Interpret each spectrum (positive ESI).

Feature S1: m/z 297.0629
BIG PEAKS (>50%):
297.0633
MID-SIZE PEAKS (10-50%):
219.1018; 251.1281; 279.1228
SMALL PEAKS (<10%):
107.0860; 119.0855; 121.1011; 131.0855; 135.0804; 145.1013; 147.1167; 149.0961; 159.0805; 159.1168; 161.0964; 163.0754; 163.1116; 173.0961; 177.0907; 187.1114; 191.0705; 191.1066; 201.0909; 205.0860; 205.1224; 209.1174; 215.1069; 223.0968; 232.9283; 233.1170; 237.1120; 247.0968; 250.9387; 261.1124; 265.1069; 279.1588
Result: Reads as inorganic or metal-containing ion. A better scan would help confirm this. RT 5.6 min.

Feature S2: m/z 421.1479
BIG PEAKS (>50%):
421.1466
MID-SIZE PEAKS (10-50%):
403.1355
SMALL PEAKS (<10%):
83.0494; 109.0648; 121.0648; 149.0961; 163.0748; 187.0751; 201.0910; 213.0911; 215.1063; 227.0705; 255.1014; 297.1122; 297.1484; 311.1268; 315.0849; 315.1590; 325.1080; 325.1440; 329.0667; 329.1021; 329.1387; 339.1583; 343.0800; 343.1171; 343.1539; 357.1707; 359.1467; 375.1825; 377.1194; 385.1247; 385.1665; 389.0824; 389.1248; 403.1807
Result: Low-mass fragments fit 149.0961 C10H13O+, 121.0648 C8H9O+, 109.0648 C7H9O+, 83.0494 C5H7O+. No confident formula. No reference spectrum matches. RT 5.5 min.

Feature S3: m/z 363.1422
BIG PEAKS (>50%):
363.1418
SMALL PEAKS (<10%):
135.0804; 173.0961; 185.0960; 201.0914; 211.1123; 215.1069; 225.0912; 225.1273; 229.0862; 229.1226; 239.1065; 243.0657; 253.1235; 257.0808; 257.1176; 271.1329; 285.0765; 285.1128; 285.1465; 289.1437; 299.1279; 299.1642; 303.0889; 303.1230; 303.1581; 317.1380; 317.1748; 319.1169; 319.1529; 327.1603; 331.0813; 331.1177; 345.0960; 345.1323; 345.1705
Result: Ion formula probably C19H23O7+. A better scan would help confirm this. RT 5.7 min.
Fragment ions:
- 363.1418 = precursor
- 345.1323 = C19H21O6+ loss of H2O
- 331.1177 = C18H19O6+ loss of CH4O
- 319.1169 = C17H19O6+ loss of C2H4O
- 317.1380 = C18H21O5+ loss of CH2O2
- 303.1230 = C17H19O5+ loss of C2H4O2
- 299.1279 = C18H19O4+ loss of CH2O2 + H2O
- 289.1437 = C17H21O4+ loss of C2H2O3
- 285.1128 = C17H17O4+ loss of C2H6O3
- 285.0765 = C16H13O5+ loss of C3H10O2
- 271.1329 = C17H19O3+ loss of C2H4O4
- 257.1176 = C16H17O3+
- 257.0808 = C15H13O4+
- 243.0657 = C14H11O4+
- 239.1065 = C16H15O2+
- 229.1226 = C15H17O2+
- 229.0862 = C14H13O3+
- 225.1273 = C16H17O+
- 225.0912 = C15H13O2+
- 215.1069 = C14H15O2+
- 211.1123 = C15H15O+
- 201.0914 = C13H13O2+
- 185.0960 = C13H13O+
- 173.0961 = C12H13O+
- 135.0804 = C9H11O+

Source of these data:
Source given for the study: environmental samples
Instrument: Q Exactive
Preparation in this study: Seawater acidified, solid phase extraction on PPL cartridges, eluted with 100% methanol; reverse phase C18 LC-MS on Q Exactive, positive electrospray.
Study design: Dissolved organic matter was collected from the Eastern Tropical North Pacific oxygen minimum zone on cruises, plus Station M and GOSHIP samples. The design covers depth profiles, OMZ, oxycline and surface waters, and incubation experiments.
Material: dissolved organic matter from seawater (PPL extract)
Extract: solid phase extraction (PPL), methanol
Method: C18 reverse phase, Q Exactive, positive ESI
Dataset: Lab ETNP 2017 and 2018
